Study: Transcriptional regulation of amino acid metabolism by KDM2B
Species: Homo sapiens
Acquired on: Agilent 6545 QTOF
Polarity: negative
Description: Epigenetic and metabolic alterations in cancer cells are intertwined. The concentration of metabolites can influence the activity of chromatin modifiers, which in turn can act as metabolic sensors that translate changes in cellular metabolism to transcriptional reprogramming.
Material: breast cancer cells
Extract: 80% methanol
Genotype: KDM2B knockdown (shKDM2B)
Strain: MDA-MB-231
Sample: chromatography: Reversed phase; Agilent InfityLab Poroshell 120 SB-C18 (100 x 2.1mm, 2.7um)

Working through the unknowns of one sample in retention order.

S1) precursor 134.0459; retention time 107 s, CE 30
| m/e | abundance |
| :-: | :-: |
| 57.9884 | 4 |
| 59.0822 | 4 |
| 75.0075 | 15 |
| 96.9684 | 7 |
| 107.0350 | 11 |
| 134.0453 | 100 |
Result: Likely formula C4H9NO4 ([M-H]-, ion C4H8NO4-). (p = 0.86).
Peak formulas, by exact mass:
75.0075 C2H3O3- (loss of C2H5NO)
107.0350 C3H7O4- (loss of HCN)
134.0453 C4H8NO4- precursor
Possible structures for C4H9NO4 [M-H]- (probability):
3-hydroxypropoxycarbamic acid, O=C(O)NOCCCO (12%)
3-amino-2,3-dihydroxybutanoic acid, CC(N)(O)C(O)C(=O)O (8%)
2-(2-hydroxyethylamino)oxyacetic acid, O=C(O)CONCCO (6%)
none of these (74%)

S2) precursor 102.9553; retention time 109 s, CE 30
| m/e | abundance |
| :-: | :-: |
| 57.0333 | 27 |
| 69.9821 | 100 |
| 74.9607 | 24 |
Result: Reads as inorganic or metal-containing ion. (p = 0.80)

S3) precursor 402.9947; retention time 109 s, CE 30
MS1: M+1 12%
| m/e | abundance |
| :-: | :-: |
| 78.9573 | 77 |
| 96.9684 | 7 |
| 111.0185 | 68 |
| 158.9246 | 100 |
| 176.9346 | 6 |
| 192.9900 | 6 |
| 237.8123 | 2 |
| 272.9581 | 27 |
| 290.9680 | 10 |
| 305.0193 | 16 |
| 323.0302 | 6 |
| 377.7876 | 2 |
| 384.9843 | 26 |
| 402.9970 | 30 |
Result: Ion formula C9H13N2O12P2-; adduct and structure open. Much of the strong signal is not assigned to this ion.

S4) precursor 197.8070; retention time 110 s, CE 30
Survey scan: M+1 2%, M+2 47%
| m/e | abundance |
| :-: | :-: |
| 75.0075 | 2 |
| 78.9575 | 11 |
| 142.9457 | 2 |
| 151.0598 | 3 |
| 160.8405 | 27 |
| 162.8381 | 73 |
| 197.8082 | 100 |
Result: Reads as inorganic or metal-containing ion. (p = 0.80)

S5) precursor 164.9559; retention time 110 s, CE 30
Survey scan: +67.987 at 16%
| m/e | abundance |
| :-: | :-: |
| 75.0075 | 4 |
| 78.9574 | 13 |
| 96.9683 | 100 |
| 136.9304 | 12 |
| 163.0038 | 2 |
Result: Reads as inorganic or metal-containing ion. A better scan would help confirm this. (p = 0.78)

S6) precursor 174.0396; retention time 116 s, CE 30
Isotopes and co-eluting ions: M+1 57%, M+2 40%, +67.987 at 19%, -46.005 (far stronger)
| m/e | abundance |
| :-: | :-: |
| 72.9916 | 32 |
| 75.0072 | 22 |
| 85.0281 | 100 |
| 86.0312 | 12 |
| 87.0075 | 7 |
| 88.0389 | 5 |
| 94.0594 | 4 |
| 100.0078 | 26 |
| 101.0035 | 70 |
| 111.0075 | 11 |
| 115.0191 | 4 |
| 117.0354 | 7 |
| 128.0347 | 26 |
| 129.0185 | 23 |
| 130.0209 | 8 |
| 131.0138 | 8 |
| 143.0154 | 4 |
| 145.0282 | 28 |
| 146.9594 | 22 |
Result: No formula scored well. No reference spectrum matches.

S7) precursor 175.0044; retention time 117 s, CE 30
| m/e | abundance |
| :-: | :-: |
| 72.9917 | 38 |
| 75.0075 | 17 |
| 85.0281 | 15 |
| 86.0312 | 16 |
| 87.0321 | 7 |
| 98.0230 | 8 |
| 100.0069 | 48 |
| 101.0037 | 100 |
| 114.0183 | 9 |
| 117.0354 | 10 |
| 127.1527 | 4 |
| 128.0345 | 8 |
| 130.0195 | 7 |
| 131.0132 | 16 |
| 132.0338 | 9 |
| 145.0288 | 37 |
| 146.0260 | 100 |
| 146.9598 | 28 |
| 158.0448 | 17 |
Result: Precursor loses CO2 to 131.0132, C2H2O3 to 101.0037. No formula scored well. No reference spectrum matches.

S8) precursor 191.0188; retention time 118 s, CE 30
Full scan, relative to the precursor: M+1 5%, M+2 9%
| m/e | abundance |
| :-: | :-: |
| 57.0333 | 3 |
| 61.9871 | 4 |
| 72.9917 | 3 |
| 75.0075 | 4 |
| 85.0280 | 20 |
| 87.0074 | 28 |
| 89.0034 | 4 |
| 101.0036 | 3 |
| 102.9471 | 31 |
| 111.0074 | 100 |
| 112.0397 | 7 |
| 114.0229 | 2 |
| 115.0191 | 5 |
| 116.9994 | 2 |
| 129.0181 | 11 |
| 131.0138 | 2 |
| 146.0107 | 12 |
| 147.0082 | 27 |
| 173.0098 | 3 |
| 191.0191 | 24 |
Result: Likely Citric acid, O=C(O)CC(O)(CC(=O)O)C(=O)O (C6H8O7, [M-H]-). Class: Carboxylic acids and derivatives. (p = 0.86).
Peak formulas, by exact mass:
75.0075 C2H3O3- (loss of C4H4O4)
85.0280 C4H5O2- (loss of C2H2O5)
87.0074 C3H3O3- (loss of C3H4O4)
111.0074 C5H3O3- (loss of CH4O4)
129.0181 C5H5O4- (loss of CH2O3)
191.0191 C6H7O7- precursor
Possible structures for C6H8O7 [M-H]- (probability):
Citric acid, O=C(O)CC(O)(CC(=O)O)C(=O)O (86%)
none of these (14%)

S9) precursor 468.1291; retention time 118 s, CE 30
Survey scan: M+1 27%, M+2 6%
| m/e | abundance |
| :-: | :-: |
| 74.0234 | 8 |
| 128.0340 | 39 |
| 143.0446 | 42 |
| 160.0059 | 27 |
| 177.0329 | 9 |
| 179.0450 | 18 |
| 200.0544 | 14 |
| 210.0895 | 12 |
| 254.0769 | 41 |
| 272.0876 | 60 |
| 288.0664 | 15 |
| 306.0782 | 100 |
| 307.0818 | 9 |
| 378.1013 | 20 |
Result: Likely formula C16H27N3O11S ([M-H]-, ion C16H26N3O11S-). Class: Carboxylic acids and derivatives. (p = 0.86).
Peak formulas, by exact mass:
74.0234 C2H4NO2-
128.0340 C5H6NO3-
143.0446 C5H7N2O3-
160.0059 C5H6NO3S-
179.0450 C8H7N2O3-
200.0544 C8H10NO5-
254.0769 C10H12N3O5-
306.0782 C15H16NO4S- (loss of CH10N2O7)
378.1013 C14H20NO11- (loss of C2H6N2S)

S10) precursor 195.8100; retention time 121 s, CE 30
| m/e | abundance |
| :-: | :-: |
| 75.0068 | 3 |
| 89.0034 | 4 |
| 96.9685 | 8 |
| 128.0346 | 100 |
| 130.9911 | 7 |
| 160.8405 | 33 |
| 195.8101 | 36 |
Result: Reads as inorganic or metal-containing ion. (p = 0.80) The spectrum may be mixed.

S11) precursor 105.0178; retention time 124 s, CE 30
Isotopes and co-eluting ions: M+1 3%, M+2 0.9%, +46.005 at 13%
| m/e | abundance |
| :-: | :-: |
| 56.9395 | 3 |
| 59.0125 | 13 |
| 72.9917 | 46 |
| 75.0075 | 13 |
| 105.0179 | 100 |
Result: Best ion formula, uncertain: C3H5O4-. (p = 0.85).
Peak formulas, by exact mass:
59.0125 C2H3O2- (loss of CH2O2)
72.9917 C2HO3- (loss of CH4O)
75.0075 C2H3O3- (loss of CH2O)
105.0179 C3H5O4- precursor

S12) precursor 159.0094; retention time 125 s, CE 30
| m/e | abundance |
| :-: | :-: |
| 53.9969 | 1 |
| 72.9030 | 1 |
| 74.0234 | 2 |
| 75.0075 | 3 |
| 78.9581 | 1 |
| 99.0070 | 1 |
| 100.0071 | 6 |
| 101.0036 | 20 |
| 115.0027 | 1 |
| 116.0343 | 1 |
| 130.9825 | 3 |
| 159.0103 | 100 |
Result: No formula scored well. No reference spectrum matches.

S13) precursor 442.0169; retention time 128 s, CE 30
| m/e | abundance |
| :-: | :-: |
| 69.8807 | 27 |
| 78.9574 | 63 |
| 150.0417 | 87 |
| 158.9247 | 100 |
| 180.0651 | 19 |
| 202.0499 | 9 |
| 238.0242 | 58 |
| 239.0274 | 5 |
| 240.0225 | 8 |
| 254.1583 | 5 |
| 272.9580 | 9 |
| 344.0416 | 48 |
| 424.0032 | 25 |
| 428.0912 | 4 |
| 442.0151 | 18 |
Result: Likely Guanosine diphosphate, Nc1nc(=O)c2ncn(C3OC(COP(=O)(O)OP(=O)(O)O)C(O)C3O)c2[nH]1 (C10H15N5O11P2, [M-H]-). Class: Purine nucleotides. (p = 0.79).
Peak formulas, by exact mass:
78.9574 O3P- metaphosphate
424.0032 C10H12N5O10P2- (loss of H2O)
442.0151 C10H14N5O11P2- precursor
Possible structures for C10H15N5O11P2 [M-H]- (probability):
Guanosine diphosphate, Nc1nc(=O)c2ncn(C3OC(COP(=O)(O)OP(=O)(O)O)C(O)C3O)c2[nH]1 (79%)
none of these (21%)

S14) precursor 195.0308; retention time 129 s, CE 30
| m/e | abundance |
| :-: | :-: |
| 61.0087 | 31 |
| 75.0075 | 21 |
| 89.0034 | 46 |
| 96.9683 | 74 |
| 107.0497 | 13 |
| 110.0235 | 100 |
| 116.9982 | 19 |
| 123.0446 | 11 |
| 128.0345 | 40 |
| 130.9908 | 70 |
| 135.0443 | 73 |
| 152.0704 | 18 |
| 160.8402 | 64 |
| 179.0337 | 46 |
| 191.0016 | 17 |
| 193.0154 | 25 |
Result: No formula scored well. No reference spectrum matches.

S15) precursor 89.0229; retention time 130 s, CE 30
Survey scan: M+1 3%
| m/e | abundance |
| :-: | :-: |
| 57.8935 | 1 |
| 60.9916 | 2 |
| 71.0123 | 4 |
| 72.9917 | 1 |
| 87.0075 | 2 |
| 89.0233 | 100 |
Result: Precursor loses H2O to 71.0123, C2H4 to 60.9916. No formula scored well. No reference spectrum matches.
